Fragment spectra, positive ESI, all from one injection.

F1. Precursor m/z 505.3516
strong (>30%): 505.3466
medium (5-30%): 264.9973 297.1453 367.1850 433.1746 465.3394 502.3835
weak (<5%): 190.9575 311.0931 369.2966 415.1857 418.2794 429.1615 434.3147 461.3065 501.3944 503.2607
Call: Tentative composition C28H50NaO6+. This ion alone may not settle the call. Retention 5.2 min.

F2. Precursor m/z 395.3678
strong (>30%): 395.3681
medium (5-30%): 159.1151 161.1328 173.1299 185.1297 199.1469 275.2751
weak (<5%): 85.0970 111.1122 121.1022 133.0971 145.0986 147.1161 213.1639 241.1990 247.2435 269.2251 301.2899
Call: Tentative composition C29H47+. Retention 5.1 min.
Annotated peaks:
395.3681: precursor
301.2899: C22H37+ (loss of C7H10)
269.2251: C20H29+ (loss of C9H18)
247.2435: C18H31+ (loss of C11H16)
213.1639: C16H21+ (loss of C13H26)
199.1469: C15H19+ (loss of C14H28)
185.1297: C14H17+
173.1299: C13H17+
161.1328: C12H17+
159.1151: C12H15+
147.1161: C11H15+
121.1022: C9H13+

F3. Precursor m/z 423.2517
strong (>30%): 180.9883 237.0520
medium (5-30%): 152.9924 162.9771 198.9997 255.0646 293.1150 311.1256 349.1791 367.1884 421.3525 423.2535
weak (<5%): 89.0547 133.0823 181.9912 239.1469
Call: [M+H]+ of C20H39O7P, probably dibutyl 2-dibutoxyphosphorylbutanedioate, CCCCOC(=O)CC(C(=O)OCCCC)P(=O)(OCCCC)OCCCC. Retention 4.9 min.
Ranked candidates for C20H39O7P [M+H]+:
dibutyl 2-dibutoxyphosphorylbutanedioate, CCCCOC(=O)CC(C(=O)OCCCC)P(=O)(OCCCC)OCCCC 0.76
none of these 0.24
Annotated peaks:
423.2535: precursor
367.1884: C16H32O7P+ (loss of C4H8)
349.1791: C16H30O6P+ (loss of C4H10O)
311.1256: C12H24O7P+ (loss of C8H16)
293.1150: C12H22O6P+ (loss of C8H18O)
237.0520: C8H14O6P+ (loss of C12H26O)
180.9883: C4H6O6P+
162.9771: C4H4O5P+
152.9924: C3H6O5P+

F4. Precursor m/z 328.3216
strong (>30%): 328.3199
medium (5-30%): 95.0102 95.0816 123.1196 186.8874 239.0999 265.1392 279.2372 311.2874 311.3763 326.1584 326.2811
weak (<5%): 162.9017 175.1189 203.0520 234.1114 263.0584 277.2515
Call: Tentative composition C20H42NO2+. A better scan would help confirm this. Retention 5.4 min.

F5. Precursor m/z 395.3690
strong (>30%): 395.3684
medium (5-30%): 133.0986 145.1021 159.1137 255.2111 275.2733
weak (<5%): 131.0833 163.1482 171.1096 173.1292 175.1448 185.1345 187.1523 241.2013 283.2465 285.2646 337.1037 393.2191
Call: Tentative composition C29H47+. A better scan would help confirm this. Retention 5.2 min.

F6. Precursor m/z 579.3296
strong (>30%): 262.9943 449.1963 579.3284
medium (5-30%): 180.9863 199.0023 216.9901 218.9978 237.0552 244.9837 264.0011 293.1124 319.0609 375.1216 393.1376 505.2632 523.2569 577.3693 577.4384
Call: Ion C28H52O10P+, likely [M+H]+ of C28H51O10P; structure open. This ion alone may not settle the call. Retention 5.3 min.
Annotated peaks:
579.3284: precursor
449.1963: C20H34O9P+ (loss of C8H18O)
293.1124: C12H22O6P+
244.9837: C8H6O7P+
237.0552: C15H9O3+
216.9901: C7H6O6P+

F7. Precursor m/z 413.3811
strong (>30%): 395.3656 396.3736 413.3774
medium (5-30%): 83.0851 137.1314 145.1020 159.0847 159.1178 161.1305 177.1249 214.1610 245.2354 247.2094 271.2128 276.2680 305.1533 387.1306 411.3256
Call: The ion is C29H49O+. A better scan would help confirm this. Retention 5.7 min.
Ranked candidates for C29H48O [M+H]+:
CCC(C=CC(C)C1CCC2C3CC=C4CC(O)CCC(C4)C3CCC12C)C(C)C 0.08
CC(C=CC(C)C(C)C)CC1CCC2C3CC=C4CC(O)CCC4(C)C3CCC12C 0.06
CC(C)C(C)C1CC1C(C)C1CCC2C3CC=C4CC(O)CCC4(C)C3CCC12C 0.05
none of these 0.81
Annotated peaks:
413.3774: precursor
395.3656: C29H47+ (loss of H2O)
177.1249: C12H17O+
161.1305: C12H17+
159.1178: C12H15+
145.1020: C11H13+
137.1314: C10H17+
83.0851: C6H11+

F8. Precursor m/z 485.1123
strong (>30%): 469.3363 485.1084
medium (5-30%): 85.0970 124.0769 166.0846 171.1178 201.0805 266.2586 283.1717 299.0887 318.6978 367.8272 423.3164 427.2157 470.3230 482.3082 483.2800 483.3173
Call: Tentative composition C23H21F3N2NaO3S+. This ion alone may not settle the call. Some main peaks are unassigned, so the spectrum may be mixed. Retention 5.1 min.

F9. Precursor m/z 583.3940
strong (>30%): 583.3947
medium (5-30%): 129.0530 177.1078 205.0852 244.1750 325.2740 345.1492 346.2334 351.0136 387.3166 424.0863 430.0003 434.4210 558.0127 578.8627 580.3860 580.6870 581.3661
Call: Tentative composition C34H56NaO6+. This ion alone may not settle the call. Retention 5.3 min.

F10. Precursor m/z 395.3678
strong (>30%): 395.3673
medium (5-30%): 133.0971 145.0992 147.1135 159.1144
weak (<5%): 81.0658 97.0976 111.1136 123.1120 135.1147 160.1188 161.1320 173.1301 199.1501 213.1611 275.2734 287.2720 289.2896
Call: Tentative composition C29H47+. Retention 5.1 min.

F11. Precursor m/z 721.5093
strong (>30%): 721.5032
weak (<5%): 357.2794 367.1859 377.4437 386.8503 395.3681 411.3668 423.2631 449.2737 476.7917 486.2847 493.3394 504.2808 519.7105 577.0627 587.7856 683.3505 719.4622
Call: The ion is C36H74NaO12+. This ion alone may not settle the call. Retention 5.2 min.

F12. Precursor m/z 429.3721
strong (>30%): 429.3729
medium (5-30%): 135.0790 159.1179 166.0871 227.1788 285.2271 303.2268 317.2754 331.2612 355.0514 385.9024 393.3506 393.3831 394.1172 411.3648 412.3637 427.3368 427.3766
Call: Losses from the precursor: 2 H2O to 393.3506. Retention 5.5 min.

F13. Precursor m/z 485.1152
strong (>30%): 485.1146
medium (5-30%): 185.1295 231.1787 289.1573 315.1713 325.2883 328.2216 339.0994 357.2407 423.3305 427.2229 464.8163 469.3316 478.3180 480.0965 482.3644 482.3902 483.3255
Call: Tentative composition C23H21F3N2NaO3S+. This ion alone may not settle the call. Retention 5.1 min.

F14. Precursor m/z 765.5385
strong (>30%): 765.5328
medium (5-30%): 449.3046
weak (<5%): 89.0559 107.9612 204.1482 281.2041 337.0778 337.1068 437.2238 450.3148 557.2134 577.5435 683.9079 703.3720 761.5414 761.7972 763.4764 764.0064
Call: Tentative composition C38H78NaO13+. This ion alone may not settle the call. Retention 5.2 min.

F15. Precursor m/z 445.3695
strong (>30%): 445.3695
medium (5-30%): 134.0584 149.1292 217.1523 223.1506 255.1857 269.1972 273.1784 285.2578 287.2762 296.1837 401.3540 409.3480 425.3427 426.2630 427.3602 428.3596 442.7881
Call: The ion is C29H49O3+. A better scan would help confirm this. Retention 5.7 min.

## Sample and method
Species: Homo sapiens
MS platform: maXis
Study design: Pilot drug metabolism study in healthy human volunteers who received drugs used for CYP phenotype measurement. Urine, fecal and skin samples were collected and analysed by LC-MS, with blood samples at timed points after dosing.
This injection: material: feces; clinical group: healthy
Title: DrugMetabolism
